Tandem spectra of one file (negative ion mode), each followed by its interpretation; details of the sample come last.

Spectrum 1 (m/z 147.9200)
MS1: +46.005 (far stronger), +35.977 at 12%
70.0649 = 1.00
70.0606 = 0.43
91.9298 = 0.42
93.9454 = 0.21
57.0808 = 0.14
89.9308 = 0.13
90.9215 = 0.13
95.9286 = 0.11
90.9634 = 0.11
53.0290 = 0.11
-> Reads as inorganic or metal-containing ion. This scan alone may not settle the call. It comes off at 5.0 min. Collision energy 21.5.

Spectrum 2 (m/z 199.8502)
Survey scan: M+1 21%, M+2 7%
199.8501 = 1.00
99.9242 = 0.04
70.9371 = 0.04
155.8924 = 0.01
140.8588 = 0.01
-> Reads as inorganic or metal-containing ion. It comes off at 5.0 min. Collision energy 21.5.

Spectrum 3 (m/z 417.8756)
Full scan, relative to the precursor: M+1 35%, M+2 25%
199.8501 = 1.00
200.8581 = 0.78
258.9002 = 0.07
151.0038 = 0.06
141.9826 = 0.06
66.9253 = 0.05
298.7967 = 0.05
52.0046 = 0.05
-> Reads as inorganic or metal-containing ion. It comes off at 5.0 min. Collision energy 21.5.

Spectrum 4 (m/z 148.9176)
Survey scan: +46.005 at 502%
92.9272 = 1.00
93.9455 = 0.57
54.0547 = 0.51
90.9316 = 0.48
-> Reads as inorganic or metal-containing ion. It comes off at 5.1 min. Collision energy 21.5.

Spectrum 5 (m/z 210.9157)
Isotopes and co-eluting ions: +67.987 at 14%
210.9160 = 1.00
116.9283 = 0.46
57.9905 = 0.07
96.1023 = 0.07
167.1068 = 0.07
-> Reads as inorganic or metal-containing ion. This scan alone may not settle the call. It comes off at 5.1 min. Collision energy 21.5.

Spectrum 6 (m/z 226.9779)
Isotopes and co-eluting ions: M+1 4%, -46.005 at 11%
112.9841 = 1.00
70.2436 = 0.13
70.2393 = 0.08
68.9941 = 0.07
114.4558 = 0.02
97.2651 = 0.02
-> Reads as inorganic or metal-containing ion. This scan alone may not settle the call. It comes off at 5.1 min. Collision energy 21.5.

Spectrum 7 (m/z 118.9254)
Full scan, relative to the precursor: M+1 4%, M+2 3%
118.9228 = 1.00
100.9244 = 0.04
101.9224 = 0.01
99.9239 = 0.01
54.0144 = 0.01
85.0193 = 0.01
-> Reads as inorganic or metal-containing ion. It comes off at 5.1 min. Collision energy 21.5.

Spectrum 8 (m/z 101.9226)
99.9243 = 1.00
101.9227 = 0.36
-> Reads as inorganic or metal-containing ion. This scan alone may not settle the call. The spectrum may be mixed. It comes off at 5.1 min. Collision energy 21.5.

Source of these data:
Species: Solanum lycopersicum
Acquired on: Thermo Q Exactive Plus Orbitrap
Extract: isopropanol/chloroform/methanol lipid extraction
Treatment: hypoxia (48 h waterlogging)
Method: C30 reversed phase, negative mode
Material: roots
Strain: Moneymaker
Data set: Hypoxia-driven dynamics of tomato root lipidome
